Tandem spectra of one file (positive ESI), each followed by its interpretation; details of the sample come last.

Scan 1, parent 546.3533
81.074 0.06, 86.098 0.13, 104.109 0.21, 123.115 0.06, 124.998 0.16, 146.962 0.15, 146.982 0.61 C2H5NaO4P+, 147.985 0.08, 184.074 1.00, 185.082 0.09
240.102 0.11, 341.304 0.60 C21H41O3+, 342.307 0.26, 443.253 0.07 C21H41NaO6P+ loss of C5H13NO, 461.259 0.13, 487.279 0.17 C23H45NaO7P+ loss of C3H9N, 488.276 0.08, 546.358 0.12
-> Best ion formula, uncertain: C26H54NNaO7P+. This ion alone may not settle the call. Observed at 7.2 min.

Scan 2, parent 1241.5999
120.079 0.05, 155.010 0.10 C3H8O5P+, 155.107 0.05 C9H15O2+, 245.219 0.06, 261.015 0.05 C9H10O7P+, 261.038 0.06 C13H9O6+, 269.220 0.14, 287.238 0.27, 288.236 0.05, 317.064 0.14
335.071 0.13 C9H20O11P+, 361.274 1.00 C23H37O3+, 362.279 0.18, 603.290 0.35, 604.296 0.10, 621.314 0.05, 622.024 0.13, 622.311 0.05
-> Best ion formula, uncertain: C58H99O24P2+. Observed at 6.3 min.

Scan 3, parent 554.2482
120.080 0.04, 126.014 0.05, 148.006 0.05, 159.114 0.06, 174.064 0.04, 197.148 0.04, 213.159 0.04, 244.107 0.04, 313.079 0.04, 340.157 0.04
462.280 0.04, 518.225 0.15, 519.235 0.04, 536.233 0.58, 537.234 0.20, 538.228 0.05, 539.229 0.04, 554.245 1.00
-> Mass differences fit 2 H2O to 518.225. Low-mass fragments fit 120.080 C8H10N+. Formula: undetermined. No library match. Observed at 4.3 min.

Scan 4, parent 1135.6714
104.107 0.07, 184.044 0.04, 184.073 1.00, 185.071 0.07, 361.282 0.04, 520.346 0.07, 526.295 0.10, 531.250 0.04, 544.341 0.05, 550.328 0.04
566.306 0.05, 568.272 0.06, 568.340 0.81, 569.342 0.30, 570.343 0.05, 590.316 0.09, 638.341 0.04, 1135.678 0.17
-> Best ion formula, uncertain: C60H101N2O14P2+. Much of the strong signal is not assigned to this ion. Observed at 6.4 min.

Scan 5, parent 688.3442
93.067 0.03, 119.085 0.04, 131.084 0.05 C10H11+, 135.082 0.02, 145.103 0.04, 147.117 0.02, 152.070 0.05 C8H10NO2+, 188.089 0.14, 220.036 0.18 C7H11NO5P+, 268.059 0.07 C15H10NO4+
287.066 0.02, 290.033 0.02, 304.081 0.04, 326.061 0.07 C10H17NO9P+, 385.213 0.02, 385.273 1.00 C25H37O3+, 386.277 0.24, 387.286 0.04
-> Best ion formula, uncertain: C33H55NO12P+. Observed at 6.2 min.
Chance of each structure for C33H54NO12P [M+H]+: CCC=CCC=CCC=CCC=CCC=CCC=CCCC(=O)OC(CO)COP(=O)(O)OCCNCC1(O)OCC(O)C(O)C1O (33%); CCC=CCC=CCC=CCC=CCC=CCC=CCCC(=O)OCC(O)COP(=O)(O)OCCNCC1(O)OCC(O)C(O)C1O (14%); none of these (53%)

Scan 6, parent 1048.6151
462.263 0.17, 463.265 0.09, 480.278 1.00, 481.277 0.29, 482.275 0.05, 498.286 0.21, 499.284 0.05, 516.295 0.47, 532.297 0.04, 533.321 0.18
538.283 0.10, 539.283 0.06, 792.914 0.05, 1031.594 0.65, 1032.512 0.04, 1032.588 0.38, 1033.587 0.25 C51H91N3O14S2+•, 1034.598 0.08 C51H92N3O14S2+ loss of CH2
-> [2M+NH4]+ of C26H45NO7S; a weak lead is Taurocholic acid, CC(CCC(=O)NCCS(=O)(=O)O)C1CCC2C3C(O)CC4CC(O)CCC4(C)C3CC(O)C12C or something close to it. This ion alone may not settle the call. Observed at 4.3 min.

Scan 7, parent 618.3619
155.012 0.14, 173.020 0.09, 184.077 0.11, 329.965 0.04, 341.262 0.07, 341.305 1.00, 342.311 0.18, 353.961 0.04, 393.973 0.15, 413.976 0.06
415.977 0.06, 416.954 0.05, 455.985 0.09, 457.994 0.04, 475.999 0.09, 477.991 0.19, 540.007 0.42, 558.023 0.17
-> Probably LPI 18:0, C27H53O12P, as [M+NH4]+. Observed at 7.2 min.

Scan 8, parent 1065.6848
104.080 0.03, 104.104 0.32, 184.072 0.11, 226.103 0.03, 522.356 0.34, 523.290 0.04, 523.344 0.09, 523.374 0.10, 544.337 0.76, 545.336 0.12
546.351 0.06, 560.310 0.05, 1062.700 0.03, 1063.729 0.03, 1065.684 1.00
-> Composition C52H104N2NaO14P2+; not identified further. Much of the strong signal is not assigned to this ion. Observed at 6.8 min.

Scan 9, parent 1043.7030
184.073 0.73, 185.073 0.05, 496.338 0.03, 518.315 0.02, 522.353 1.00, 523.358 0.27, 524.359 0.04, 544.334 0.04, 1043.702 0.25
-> Composition C52H105N2O14P2+; not identified further. Much of the strong signal is not assigned to this ion. Observed at 6.7 min.

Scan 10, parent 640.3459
95.083 0.06, 111.112 0.07, 120.081 0.05 C8H10N+, 149.129 0.13, 161.132 0.06 C12H17+, 178.059 0.08, 184.070 0.07, 199.121 0.06, 207.173 0.08, 220.034 0.09
251.089 0.06, 263.239 0.11, 311.260 0.07, 337.274 1.00, 338.277 0.17, 339.274 0.10, 367.185 0.06 C16H32O7P+, 556.259 0.06
-> [M+H]+ of C29H54NO12P; a weak lead is CCCCCC=CCC=CCCCCCCCC(=O)OCC(O)COP(=O)(O)OCCNCC1(O)OCC(O)C(O)C1O or something close to it. Likely class: Glycerophospholipids. A better scan would help confirm this. Observed at 6.1 min.
Chance of each structure for C29H54NO12P [M+H]+: CCCCCC=CCC=CCCCCCCCC(=O)OCC(O)COP(=O)(O)OCCNCC1(O)OCC(O)C(O)C1O (40%); CCCCCC=CCC=CCCCCCCCC(=O)OC(CO)COP(=O)(O)OCCNCC1(O)OCC(O)C(O)C1O (25%); Hexosyl LPE 18:2, CCCCCC=CCC=CCCCCCCCC(=O)OC(CO)COP(=O)(O)OCCNC1OC(CO)C(O)C(O)C1O (5%); none of these (30%)

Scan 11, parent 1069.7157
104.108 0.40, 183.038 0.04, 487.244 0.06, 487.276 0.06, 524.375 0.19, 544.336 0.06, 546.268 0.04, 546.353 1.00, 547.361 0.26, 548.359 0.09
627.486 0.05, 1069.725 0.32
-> Best ion formula, uncertain: C52H108N2NaO14P2+. A better scan would help confirm this. Much of the strong signal is not assigned to this ion. Observed at 7.4 min.

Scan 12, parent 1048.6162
462.267 0.27, 463.269 0.07, 480.279 0.25, 481.286 0.12, 498.287 0.39, 499.298 0.10, 500.289 0.06, 516.299 0.64, 517.300 0.23, 518.306 0.05
533.267 0.05, 533.326 0.39, 534.325 0.17, 538.284 0.08, 1031.594 1.00, 1032.592 0.63 C52H92N2O14S2+•, 1033.589 0.28 C51H91N3O14S2+•, 1034.585 0.11
-> Best ion formula, uncertain: C52H94N3O14S2+. This ion alone may not settle the call. Observed at 4.7 min.

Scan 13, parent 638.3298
105.070 0.08 C8H9+, 119.084 0.10 C9H11+, 129.054 0.12 C6H9O3+, 140.072 0.11, 147.115 0.08 C11H15+, 155.010 0.19 C3H8O5P+, 173.020 0.15 C3H10O6P+, 185.130 0.12, 201.164 0.08, 203.179 0.15 C15H23+
261.034 0.09, 269.226 0.28 C20H29+, 287.235 0.17 C20H31O+, 288.240 0.08, 335.080 0.12, 361.273 1.00 C23H37O3+, 362.277 0.31, 479.189 0.12 C20H34NO10P+•
-> A weak lead: LPI 20:4, C29H49O12P, [M+NH4]+. A better scan would help confirm this. Observed at 6.3 min.

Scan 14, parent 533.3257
126.021 1.00 C2H8NO3S+, 147.115 0.11, 159.118 0.30, 161.132 0.15 C12H17+, 173.132 0.13 C13H17+, 175.111 0.09 C12H15O+, 189.125 0.10, 199.148 0.14 C15H19+, 208.062 0.14, 213.163 0.13 C16H21+
319.241 0.20, 337.252 0.49, 338.255 0.11, 355.263 0.37 C24H35O2+ loss of C2H14N2O5S, 356.267 0.10, 462.266 0.26 C26H40NO4S+ loss of H9NO3, 480.275 0.29 C26H42NO5S+ loss of 2 H2O + NH3, 518.223 0.15
-> Composition C26H49N2O7S+; not identified further. A better scan would help confirm this. Observed at 4.3 min.

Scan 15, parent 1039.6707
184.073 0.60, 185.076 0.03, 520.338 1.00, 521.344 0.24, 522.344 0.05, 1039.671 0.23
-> Best ion formula, uncertain: C52H101N2O14P2+. Much of the strong signal is not assigned to this ion. Observed at 6.4 min.

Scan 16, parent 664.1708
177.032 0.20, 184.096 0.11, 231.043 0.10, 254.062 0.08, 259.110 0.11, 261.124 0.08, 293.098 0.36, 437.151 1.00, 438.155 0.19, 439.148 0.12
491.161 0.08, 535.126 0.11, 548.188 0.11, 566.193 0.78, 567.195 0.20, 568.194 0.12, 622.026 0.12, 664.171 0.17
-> Mass differences fit H3PO4 to 566.193, C5H7NO3 to 535.126. Formula: undetermined. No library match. Observed at 2.4 min.

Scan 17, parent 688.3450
95.085 0.05 C7H11+, 119.085 0.11 C9H11+, 121.101 0.05 C9H13+, 122.061 0.05, 129.072 0.06, 133.099 0.08, 184.031 0.06, 188.092 0.18, 220.037 0.24, 250.044 0.09
268.050 0.05, 286.073 0.07, 290.043 0.09, 294.072 0.06 C10H17NO7P+, 304.075 0.05, 361.270 0.05, 385.272 1.00, 386.275 0.23
-> Best ion formula, uncertain: C33H55NO12P+. Observed at 6.2 min.
Chance of each structure for C33H54NO12P [M+H]+: CCC=CCC=CCC=CCC=CCC=CCC=CCCC(=O)OC(CO)COP(=O)(O)OCCNCC1(O)OCC(O)C(O)C1O (32%); CCC=CCC=CCC=CCC=CCC=CCC=CCCC(=O)OCC(O)COP(=O)(O)OCCNCC1(O)OCC(O)C(O)C1O (14%); none of these (54%)

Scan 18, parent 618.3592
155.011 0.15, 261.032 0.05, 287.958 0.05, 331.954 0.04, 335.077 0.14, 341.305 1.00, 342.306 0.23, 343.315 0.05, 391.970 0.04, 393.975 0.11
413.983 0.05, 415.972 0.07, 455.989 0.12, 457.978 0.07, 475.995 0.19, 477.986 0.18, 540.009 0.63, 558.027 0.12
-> Probably LPI 18:0, C27H53O12P, as [M+NH4]+. Observed at 7.2 min.

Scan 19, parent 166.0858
77.040 0.09, 91.051 0.27, 103.053 1.00 C8H7+ loss of CH5NO2, 104.056 0.12, 119.069 0.05, 120.078 0.20, 121.085 0.06
-> Best ion formula, uncertain: C9H12NO2+. This spectrum alone may not be enough to confirm it. Observed at 1.0 min.

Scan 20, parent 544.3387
86.098 0.05, 104.106 0.18 C5H14NO+, 124.999 0.10 C2H6O4P+, 133.101 0.03, 135.114 0.02, 146.983 0.06 C4H4O4P+, 184.072 1.00 C5H15NO4P+, 185.075 0.06, 339.284 0.03, 459.234 0.02
485.259 0.10, 486.278 0.04, 526.319 0.03
-> Probably LPC 20:4, C28H50NO7P, as [M+H]+. Observed at 6.9 min.

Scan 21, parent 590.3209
86.097 0.15 C5H12N+, 91.054 0.07 C7H7+, 104.106 0.78 C5H14NO+, 105.112 0.07, 109.101 0.06 C8H13+, 145.099 0.11, 146.981 0.42 C2H5NaO4P+, 184.079 0.13, 313.276 0.08, 314.276 0.18
367.186 0.06, 385.265 0.07, 487.227 0.07, 531.168 0.10, 531.247 1.00 C27H41NaO7P+ loss of C3H9N, 532.245 0.32, 533.257 0.09, 590.329 0.07
-> A weak lead: LPC 22:6, C30H50NO7P, [M+Na]+. Observed at 6.5 min.

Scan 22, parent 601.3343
95.083 0.03, 97.101 0.02, 98.982 0.04, 109.030 0.04, 109.099 0.03, 155.009 0.21, 156.017 0.04, 163.068 0.02, 173.021 0.04, 184.072 0.07
261.037 0.04 C6H14O9P+, 267.266 0.03, 285.272 0.04, 335.080 0.02, 341.304 1.00 C21H41O3+, 342.309 0.28
-> Best ion formula, uncertain: C27H54O12P+. This ion alone may not settle the call. Observed at 7.1 min.

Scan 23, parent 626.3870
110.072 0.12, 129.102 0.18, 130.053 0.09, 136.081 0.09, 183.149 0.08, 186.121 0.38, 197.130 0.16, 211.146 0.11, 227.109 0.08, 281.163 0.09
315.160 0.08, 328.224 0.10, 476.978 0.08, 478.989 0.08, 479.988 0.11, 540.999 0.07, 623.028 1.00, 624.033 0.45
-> Best ion formula, uncertain: C29H52N7O8+. A better scan would help confirm this. Much of the strong signal is not assigned to this ion. Observed at 3.3 min.

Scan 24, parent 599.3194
98.983 0.13 H4O4P+, 135.119 0.07, 137.126 0.04, 140.068 0.03, 155.011 0.13, 156.008 0.04, 195.010 0.04, 261.029 0.09 C13H10O4P+, 265.244 0.05, 266.262 0.05
335.069 0.04, 339.289 1.00 C21H39O3+, 340.291 0.35, 427.299 0.04, 460.742 0.05, 509.215 0.06
-> A weak lead: LPI 18:1, C27H51O12P, [M+H]+. A better scan would help confirm this. Observed at 6.6 min.

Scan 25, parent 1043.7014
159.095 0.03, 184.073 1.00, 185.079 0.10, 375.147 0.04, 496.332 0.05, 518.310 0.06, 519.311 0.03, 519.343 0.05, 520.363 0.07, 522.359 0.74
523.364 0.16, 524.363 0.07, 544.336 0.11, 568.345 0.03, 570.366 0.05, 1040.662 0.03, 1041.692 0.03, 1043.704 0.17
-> Composition C52H105N2O14P2+; not identified further. Observed at 6.8 min.

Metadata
Organism or sample type: Mus musculus
Instrument: maXis
Sample: material: liver; treatment: antibiotics and bile acid gavage
Project: Antibiotic Mice Liver data
MassIVE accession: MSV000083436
